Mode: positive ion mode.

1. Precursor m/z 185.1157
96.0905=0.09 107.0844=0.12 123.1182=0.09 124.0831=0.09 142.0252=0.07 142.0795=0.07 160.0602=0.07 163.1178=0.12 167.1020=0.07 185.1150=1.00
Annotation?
No confident match or formula. Retention 178 s.

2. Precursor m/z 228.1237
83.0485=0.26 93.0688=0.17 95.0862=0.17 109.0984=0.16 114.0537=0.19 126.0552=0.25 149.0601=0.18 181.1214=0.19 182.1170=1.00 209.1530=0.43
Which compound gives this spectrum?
Tentative composition C11H18NO4+. Retention 181 s.

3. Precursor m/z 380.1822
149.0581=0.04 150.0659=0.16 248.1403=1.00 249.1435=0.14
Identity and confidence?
[M+H]+ of C18H25N3O6, probably CCCCCC(=O)Cc1cnc2ccn(C3OC(CO)C(O)C3O)c(=O)n12. Confidence 0.76. Retention 176 s.
Structure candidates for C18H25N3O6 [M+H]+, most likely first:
76% CCCCCC(=O)Cc1cnc2ccn(C3OC(CO)C(O)C3O)c(=O)n12
24% other
Assigned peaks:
m/z 150.0659 C7H8N3O+

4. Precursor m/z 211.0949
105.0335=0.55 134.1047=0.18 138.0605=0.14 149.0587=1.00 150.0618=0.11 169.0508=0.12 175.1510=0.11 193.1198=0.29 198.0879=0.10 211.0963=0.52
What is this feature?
No annotation. Retention 178 s.

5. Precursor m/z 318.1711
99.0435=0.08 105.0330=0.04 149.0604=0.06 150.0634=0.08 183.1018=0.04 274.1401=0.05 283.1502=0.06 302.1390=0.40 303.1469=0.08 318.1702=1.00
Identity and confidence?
Tentative composition C18H24NO4+. A better scan would help confirm this. Confidence 0.76. Retention 179 s.
Assigned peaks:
m/z 318.1702 C18H24NO4+ precursor
m/z 303.1469 C17H21NO4+•
m/z 302.1390 C17H20NO4+ (CH4 lost)
m/z 183.1018 C10H15O3+
m/z 149.0604 C9H9O2+
m/z 105.0330 C7H5O+
m/z 99.0435 C5H7O2+

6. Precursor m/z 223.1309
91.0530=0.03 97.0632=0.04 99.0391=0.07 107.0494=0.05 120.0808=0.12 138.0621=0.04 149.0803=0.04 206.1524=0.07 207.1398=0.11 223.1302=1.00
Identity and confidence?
Unknown. Retention 179 s.

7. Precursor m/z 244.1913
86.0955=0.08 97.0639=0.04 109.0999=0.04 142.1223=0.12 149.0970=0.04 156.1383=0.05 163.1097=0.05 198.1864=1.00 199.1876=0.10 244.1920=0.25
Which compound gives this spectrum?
Composition C13H26NO3+; not identified further. A better scan would help confirm this. Retention 177 s.

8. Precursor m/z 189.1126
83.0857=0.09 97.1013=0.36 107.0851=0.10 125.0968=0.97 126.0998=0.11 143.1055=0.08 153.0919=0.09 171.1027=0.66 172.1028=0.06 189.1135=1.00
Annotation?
Composition C9H17O4+; not identified further. A better scan would help confirm this. Confidence 0.97. Retention 177 s.
Assigned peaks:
m/z 189.1135 C9H17O4+ precursor
m/z 153.0919 C9H13O2+ (2 H2O lost)
m/z 125.0968 C8H13O+ (CH2O2 + H2O lost)
m/z 107.0851 C8H11+ (CH6O4 lost)
m/z 97.1013 C7H13+ (C2H4O4 lost)
m/z 83.0857 C6H11+

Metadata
Organism: Homo sapiens
MS platform: maXis
Material: stool
Extract: ethanol extraction
Recent antibiotic use: <1 week
Title: CMI - UVA Fecal Metabolomics 10.11.2018
Accession: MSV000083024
